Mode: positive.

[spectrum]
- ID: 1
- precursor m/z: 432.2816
416.2583; 8
415.2528; 18 C18H39O10+ loss of NH3
371.2306; 6 C16H35O9+ (*OCCOCCOCCOCCOCCOCCOCCOCCO)
227.1009; 14
221.1383; 13 C10H21O5+ (*CCOCCOCCOCCOCCO)
195.1215; 9 C8H19O5+ (*OCCOCCOCCOCCO)
177.1115; 48
175.0960; 11 C8H15O4+
134.0896; 10
133.0853; 100
Annotation: [M+NH4]+ of C18H38O10, probably Nonaethylene glycol, OCCOCCOCCOCCOCCOCCOCCOCCOCCO. Class: Organooxygen compounds. It comes off at 3.5 min.
Candidates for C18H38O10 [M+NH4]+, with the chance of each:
90% Nonaethylene glycol, OCCOCCOCCOCCOCCOCCOCCOCCOCCO
10% other

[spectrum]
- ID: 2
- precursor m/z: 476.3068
460.2782; 8 C19H42NO11+ loss of CH4
459.2746; 13 C20H43O11+ loss of NH3
265.1616; 9
249.1177; 7
221.1351; 13
178.1143; 11
177.1117; 63
175.0954; 6 C8H15O4+
134.0889; 9
133.0863; 100
Annotation: [M+NH4]+ of C20H42O11, probably decaethylene glycol, OCCOCCOCCOCCOCCOCCOCCOCCOCCOCCO. Class: Organooxygen compounds. It comes off at 3.7 min.
Candidates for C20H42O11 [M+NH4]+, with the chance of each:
86% decaethylene glycol, OCCOCCOCCOCCOCCOCCOCCOCCOCCOCCO
14% other

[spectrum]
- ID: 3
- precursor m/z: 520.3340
520.3307; 7 C22H50NO12+ (precursor)
503.3055; 33 C22H47O12+ loss of NH3
265.1681; 7
222.1437; 7
221.1384; 14 C10H21O5+ (*CCOCCOCCOCCOCCO)
177.1115; 80
175.0942; 10
134.0895; 7
133.0861; 100
131.0679; 6
Annotation: [M+NH4]+ of C22H46O12, probably undecaethylene glycol, OCCOCCOCCOCCOCCOCCOCCOCCOCCOCCOCCO. Class: Organooxygen compounds. This scan alone may not settle the call. It comes off at 3.8 min.
Candidates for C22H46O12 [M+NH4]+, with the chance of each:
81% undecaethylene glycol, OCCOCCOCCOCCOCCOCCOCCOCCOCCOCCOCCO
19% other

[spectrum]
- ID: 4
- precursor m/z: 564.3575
548.3339; 11
547.3314; 27 C24H51O13+ loss of NH3
265.1625; 13 C12H25O6+ (*CCOCCOCCOCCOCCOCCO)
221.1364; 17 C10H21O5+ (*CCOCCOCCOCCOCCO)
178.1171; 6
177.1120; 60
175.0963; 5 C8H15O4+
134.0879; 6
133.0859; 100
131.0691; 7 C6H11O3+
Annotation: [M+NH4]+ of C24H50O13, probably dodecaethylene glycol, OCCOCCOCCOCCOCCOCCOCCOCCOCCOCCOCCOCCO. Class: Organooxygen compounds. It comes off at 3.9 min.
Candidates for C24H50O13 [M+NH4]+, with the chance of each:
88% dodecaethylene glycol, OCCOCCOCCOCCOCCOCCOCCOCCOCCOCCOCCOCCO
12% other

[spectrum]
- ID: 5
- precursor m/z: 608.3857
591.3581; 26 C26H55O14+ loss of NH3
353.2133; 10
265.1652; 10 C12H25O6+ (*CCOCCOCCOCCOCCOCCO)
221.1372; 10 C10H21O5+ (*CCOCCOCCOCCOCCO)
219.1230; 8 C10H19O5+
177.1122; 63
175.0980; 9 C8H15O4+
134.0886; 17
133.0860; 100
131.0718; 9 C6H11O3+
Annotation: [M+NH4]+ of C26H54O14, probably HO-PEG13-OH, OCCOCCOCCOCCOCCOCCOCCOCCOCCOCCOCCOCCOCCO. Class: Organooxygen compounds. It comes off at 4.0 min.
Candidates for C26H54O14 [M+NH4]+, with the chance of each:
88% HO-PEG13-OH, OCCOCCOCCOCCOCCOCCOCCOCCOCCOCCOCCOCCOCCO
12% other

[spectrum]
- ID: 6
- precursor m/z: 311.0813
311.0798; 19 C12H15N4O4S+ (precursor)
245.1039; 14 C12H13N4O2+ loss of H2O2S
218.0232; 9 C6H8N3O4S+ (*S(=O)(=O)Nc1cc(OC)nc(OC)n1)
173.0583; 11
157.0783; 8
156.0765; 100 C6H10N3O2+ (*Nc1cc(OC)nc(OC)n1)
156.0112; 37 C6H6NO2S+ (*S(=O)(=O)c1ccc(N)cc1)
155.0672; 8
154.0607; 13 C6H8N3O2+ (*Nc1cc(OC)nc(OC)n1)
108.0447; 43 C6H6NO+
Annotation: [M+H]+ of C12H14N4O4S, probably Sulfadimethoxine, COc1cc(NS(=O)(=O)c2ccc(N)cc2)nc(OC)n1. Class: Benzene and substituted derivatives. It comes off at 4.7 min.
Candidates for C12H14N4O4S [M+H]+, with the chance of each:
78% Sulfadimethoxine, COc1cc(NS(=O)(=O)c2ccc(N)cc2)nc(OC)n1
9% sulphamoprine, COc1cc(OC)nc(NS(=O)(=O)c2ccc(N)cc2)n1
5% Sulfadoxine, COc1ncnc(NS(=O)(=O)c2ccc(N)cc2)c1OC
8% other

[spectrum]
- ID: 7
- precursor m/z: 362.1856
362.1856; 100 C22H24N3O2+ (precursor)
333.1449; 1
332.1404; 7 C20H18N3O2+ loss of C2H6
319.1266; 6
318.1244; 26 C19H16N3O2+ loss of C3H8
304.1221; 2
Annotation: Best ion formula, uncertain: C22H24N3O2+. It comes off at 5.4 min.
Candidates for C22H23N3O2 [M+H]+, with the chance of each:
6% CCN(CC)c1ccc2c(C)c(-c3nc4ccccc4n3C)c(=O)oc2c1
5% CCN(CC)c1ccc2cc(-c3nc4cc(C)ccc4n3C)c(=O)oc2c1
89% other

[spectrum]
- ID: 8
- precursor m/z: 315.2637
213.2039; 14
212.2007; 100 C13H26NO+
155.1430; 14 C10H19O+
Annotation: Tentatively 2-[3-(decanoylamino)propyl-dimethylazaniumyl]acetate, CCCCCCCCCC(=O)NCCC[N+](C)(C)CC(=O)[O-] (C17H34N2O3, [M+H]+). It comes off at 5.4 min.
Candidates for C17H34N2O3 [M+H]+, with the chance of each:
54% 2-[3-(decanoylamino)propyl-dimethylazaniumyl]acetate, CCCCCCCCCC(=O)NCCC[N+](C)(C)CC(=O)[O-]
46% other

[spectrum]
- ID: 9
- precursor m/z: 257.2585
213.2029; 16
212.1997; 100 C13H26NO+ loss of C2H7N
155.1419; 15 C10H19O+ (*C(=O)CCCCCCCCC)
137.1345; 4
95.0837; 4 C7H11+
Annotation: [M+H]+ of C15H32N2O, probably N-[3-(dimethylamino)propyl]decanamide, CCCCCCCCCC(=O)NCCCN(C)C. Class: Fatty Acyls. It comes off at 5.4 min.
Candidates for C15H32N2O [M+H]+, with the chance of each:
79% N-[3-(dimethylamino)propyl]decanamide, CCCCCCCCCC(=O)NCCCN(C)C
21% other

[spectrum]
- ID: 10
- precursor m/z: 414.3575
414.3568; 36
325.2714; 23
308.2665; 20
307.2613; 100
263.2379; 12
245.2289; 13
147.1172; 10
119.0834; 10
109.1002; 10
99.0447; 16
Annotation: Best ion formula, uncertain: C24H48NO4+. Some main peaks are unassigned, so the spectrum may be mixed. It comes off at 6.9 min.

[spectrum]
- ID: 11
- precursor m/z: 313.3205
313.3198; 12 C19H41N2O+ (precursor)
269.2640; 17
268.2623; 100 C17H34NO+ loss of C2H7N
211.2049; 5 C14H27O+
Annotation: Likely N-[3-(dimethylamino)propyl]tetradecanamide, CCCCCCCCCCCCCC(=O)NCCCN(C)C or a close isomer (C19H40N2O, [M+H]+). Class: Fatty Acyls. It comes off at 7.1 min.
Candidates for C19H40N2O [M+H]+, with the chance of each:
81% N-[3-(dimethylamino)propyl]tetradecanamide, CCCCCCCCCCCCCC(=O)NCCCN(C)C
19% other

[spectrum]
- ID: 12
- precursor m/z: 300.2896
300.2897; 100 C18H38NO2+ (precursor)
282.2752; 5
264.2668; 5 C18H34N+ loss of 2 H2O
104.0723; 12 C4H10NO2+
Annotation: C18H38NO2+; most likely C18H37NO2 as [M+H]+. No structure assigned. It comes off at 7.3 min.

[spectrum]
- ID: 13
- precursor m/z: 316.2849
316.2821; 7 C18H38NO3+ (precursor)
298.2728; 29 C18H36NO2+ loss of H2O
256.2354; 19
255.2313; 69 C16H31O2+ loss of C2H7NO
254.2447; 11 C16H32NO+ loss of C2H6O2
109.0992; 4 C8H13+
107.0891; 7
106.0864; 100 C4H12NO2+
95.0850; 8 C7H11+
Annotation: Likely N,N-bis(2-hydroxyethyl)tetradecanamide, CCCCCCCCCCCCCC(=O)N(CCO)CCO or a close isomer (C18H37NO3, [M+H]+). Class: Fatty Acyls. It comes off at 7.8 min.
Candidates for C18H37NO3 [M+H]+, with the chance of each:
74% N,N-bis(2-hydroxyethyl)tetradecanamide, CCCCCCCCCCCCCC(=O)N(CCO)CCO
26% other

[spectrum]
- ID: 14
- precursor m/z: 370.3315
370.3279; 5 C22H44NO3+ (precursor)
308.2965; 8 C20H38NO+ loss of C2H6O2
282.2483; 15
281.2470; 100 C18H33O2+ loss of C4H11NO
Annotation: C22H44NO3+; most likely C22H44NO3 as [M]+. No structure assigned. It comes off at 7.8 min.
Candidates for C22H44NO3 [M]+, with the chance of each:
19% CCCCCCC=CCCCCCCCC(=O)OCC[N+](C)(C)CCO (in silico)
81% other

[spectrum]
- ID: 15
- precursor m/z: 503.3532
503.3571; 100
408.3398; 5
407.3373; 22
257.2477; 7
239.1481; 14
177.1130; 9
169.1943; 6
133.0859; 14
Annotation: By mass alone: 169.1943 C12H25+. Formula candidates: C27H52O6P+ (100% of fragment height). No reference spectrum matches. It comes off at 8.0 min.

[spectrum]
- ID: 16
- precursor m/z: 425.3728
323.3131; 33
322.3094; 100 C21H40NO+
307.2609; 11 C20H35O2+
Annotation: [M+H]+ of C25H48N2O3; a weak lead is CCCCCCCCC=CCCCCCCCC(=O)NCCC[N+](C)(C)CC(=O)[O-] or something close to it. It comes off at 8.0 min.
Candidates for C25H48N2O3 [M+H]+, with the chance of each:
69% CCCCCCCCC=CCCCCCCCC(=O)NCCC[N+](C)(C)CC(=O)[O-]
31% other

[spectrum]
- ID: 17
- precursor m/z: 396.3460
396.3445; 16 C24H46NO3+ (precursor)
309.2661; 6
308.2653; 13
307.2621; 100 C20H35O2+ loss of C4H11NO
199.0730; 8
95.0852; 6 C7H11+
Annotation: Best ion formula, uncertain: C24H46NO3+. It comes off at 8.0 min.
Candidates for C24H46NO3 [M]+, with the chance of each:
16% CCCCCC=CCC=CCCCCCCCC(=O)OCC[N+](C)(C)CCO (in silico)
84% other

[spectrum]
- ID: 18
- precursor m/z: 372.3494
372.3471; 10 C22H46NO3+ (precursor)
284.2668; 22
283.2651; 100 C18H35O2+ loss of C4H11NO
Annotation: [M]+ of C22H46NO3; a weak lead is 2-hexadecanoyloxyethyl-(2-hydroxyethyl)-dimethylazanium, CCCCCCCCCCCCCCCC(=O)OCC[N+](C)(C)CCO or something close to it. Class: Organonitrogen compounds. It comes off at 8.3 min.
Candidates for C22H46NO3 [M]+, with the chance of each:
63% 2-hexadecanoyloxyethyl-(2-hydroxyethyl)-dimethylazanium, CCCCCCCCCCCCCCCC(=O)OCC[N+](C)(C)CCO
37% other

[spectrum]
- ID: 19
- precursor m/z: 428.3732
428.3726; 9 C25H50NO4+ (precursor)
310.2819; 19
309.2790; 100 C20H37O2+
Annotation: [M]+ of C25H50NO4; a weak lead is CCCCCCCCC=CCCCCCCCC(=O)OCC[N+](C)(CCO)CCO or something close to it. It comes off at 8.3 min.
Candidates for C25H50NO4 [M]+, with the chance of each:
59% CCCCCCCCC=CCCCCCCCC(=O)OCC[N+](C)(CCO)CCO
41% other

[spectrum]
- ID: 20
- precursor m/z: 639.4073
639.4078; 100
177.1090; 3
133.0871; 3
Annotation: Best ion formula, uncertain: C33H60NaO10+. This scan alone may not settle the call. It comes off at 8.4 min.

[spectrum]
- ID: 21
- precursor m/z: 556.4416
539.4100; 20 C28H59O9+ loss of NH3
371.2305; 22 C16H35O9+
301.2760; 16
257.2463; 26 C16H33O2+
178.1140; 14
177.1116; 71
169.1963; 19 C12H25+
134.0886; 13
133.0856; 100
89.0634; 12
Annotation: [M+NH4]+ of C28H58O9; a weak lead is Octaethylene glycol monododecyl ether, CCCCCCCCCCCCOCCOCCOCCOCCOCCOCCOCCOCCO or something close to it. Class: Organooxygen compounds. It comes off at 8.7 min.
Candidates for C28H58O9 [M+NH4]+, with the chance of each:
60% Octaethylene glycol monododecyl ether, CCCCCCCCCCCCOCCOCCOCCOCCOCCOCCOCCOCCO
40% other

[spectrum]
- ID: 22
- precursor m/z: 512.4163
495.3865; 29 C26H55O8+ loss of NH3
327.2027; 32 C14H31O8+
301.2733; 19
257.2477; 18 C16H33O2+
221.1373; 18 C10H21O5+
213.2194; 15 C14H29O+
177.1115; 68
169.1941; 25 C12H25+
134.0914; 11
133.0858; 100
Annotation: [M+NH4]+ of C26H54O8; a weak lead is Dodecylheptaglycol, CCCCCCCCCCCCOCCOCCOCCOCCOCCOCCOCCO or something close to it. Class: Organooxygen compounds. It comes off at 8.7 min.
Candidates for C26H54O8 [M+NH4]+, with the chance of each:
64% Dodecylheptaglycol, CCCCCCCCCCCCOCCOCCOCCOCCOCCOCCOCCO
36% other

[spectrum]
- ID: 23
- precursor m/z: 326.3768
326.3774; 100 C22H48N+ (precursor)
187.2254; 5
186.2212; 20 C12H28N+
Annotation: [M]+ of C22H48N: Didecyl-dimethylammonium, CCCCCCCCCC[N+](C)(C)CCCCCCCCCC, or an isomer much like it. Class: Organonitrogen compounds. It comes off at 8.8 min.
Candidates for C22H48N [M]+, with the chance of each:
96% Didecyl-dimethylammonium, CCCCCCCCCC[N+](C)(C)CCCCCCCCCC
4% other

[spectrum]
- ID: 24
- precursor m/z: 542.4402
542.4367; 31 C31H60NO6+ (precursor)
285.2657; 4
284.2641; 23
283.2622; 100 C18H35O2+
216.1320; 9
215.1271; 85 C11H19O4+
Annotation: Best ion formula, uncertain: C31H60NO6+. It comes off at 8.9 min.
Candidates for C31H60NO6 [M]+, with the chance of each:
15% CCCCCCCCCCCCCCCC(=O)OCC[N+](C)(C)CCOC(=O)CCCCCCCC(=O)O (in silico)
85% other

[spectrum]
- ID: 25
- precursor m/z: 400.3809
400.3792; 12 C24H50NO3+ (precursor)
312.2987; 34
311.2968; 100 C20H39O2+ loss of C4H11NO
Annotation: [M]+ of C24H50NO3; a weak lead is 2-hydroxyethyl-dimethyl-(2-octadecanoyloxyethyl)azanium, CCCCCCCCCCCCCCCCCC(=O)OCC[N+](C)(C)CCO or something close to it. It comes off at 9.0 min.
Candidates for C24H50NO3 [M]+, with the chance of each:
59% 2-hydroxyethyl-dimethyl-(2-octadecanoyloxyethyl)azanium, CCCCCCCCCCCCCCCCCC(=O)OCC[N+](C)(C)CCO
41% other

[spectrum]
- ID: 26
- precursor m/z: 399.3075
399.3067; 60 C21H44NaO5+ (precursor)
312.2975; 27
311.2934; 100 C20H39O2+ loss of CH5NaO3
Annotation: [M+Na]+ of C21H44O5; a weak lead is 2-[2-[2-(2-tridecan-7-yloxyethoxy)ethoxy]ethoxy]ethanol, CCCCCCC(CCCCCC)OCCOCCOCCOCCO or something close to it. Class: Organooxygen compounds. This ion alone may not settle the call. It comes off at 9.3 min.

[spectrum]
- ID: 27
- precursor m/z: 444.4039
444.4024; 12 C26H54NO4+ (precursor)
312.2998; 24
311.2938; 100 C20H39O2+
Annotation: Best ion formula, uncertain: C26H54NO4+. This scan alone may not settle the call. It comes off at 9.4 min.

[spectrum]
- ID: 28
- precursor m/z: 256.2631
256.2626; 100 C16H34NO+ (precursor)
158.1537; 5 C9H20NO+ loss of C7H14
102.0908; 10 C5H12NO+
Annotation: C16H34NO+; most likely C16H33NO as [M+H]+. No structure assigned. This scan alone may not settle the call. It comes off at 9.4 min.
Candidates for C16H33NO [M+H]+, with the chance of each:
30% N-undecylpentanamide, CCCCCCCCCCCNC(=O)CCCC
15% amylamine-C11:0, CCCCCCCCCCC(=O)NCCCCC
12% N-(3-methylbutyl)undecanamide, CCCCCCCCCCC(=O)NCCC(C)C
10% N-(9-methyldecyl)pentanamide, CCCCC(=O)NCCCCCCCCC(C)C
33% other

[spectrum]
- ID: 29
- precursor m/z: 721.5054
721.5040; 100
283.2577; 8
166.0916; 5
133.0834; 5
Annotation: The ion is C36H74NaO12+. This ion alone may not settle the call. It comes off at 9.4 min.

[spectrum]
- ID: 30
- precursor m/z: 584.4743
584.4729; 14 C30H66NO9+ (precursor)
567.4465; 19 C30H63O9+ loss of NH3
371.2266; 19 C16H35O9+
329.3031; 12
285.2771; 16 C18H37O2+
221.1375; 15 C10H21O5+
197.2261; 15 C14H29+
177.1119; 60
134.0891; 12
133.0863; 100
Annotation: [M+NH4]+ of C30H62O9; a weak lead is CCCCCCCCCCCCCCOCCOCCOCCOCCOCCOCCOCCOCCO or something close to it. Class: Organooxygen compounds. It comes off at 9.6 min.
Candidates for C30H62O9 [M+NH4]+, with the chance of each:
52% CCCCCCCCCCCCCCOCCOCCOCCOCCOCCOCCOCCOCCO
48% other

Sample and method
Organism listed for the study: Homo sapiens
Instrument: maXis
Preparation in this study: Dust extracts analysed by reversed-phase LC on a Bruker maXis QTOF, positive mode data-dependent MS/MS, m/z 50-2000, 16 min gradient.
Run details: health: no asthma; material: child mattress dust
Title: Mattress Dust
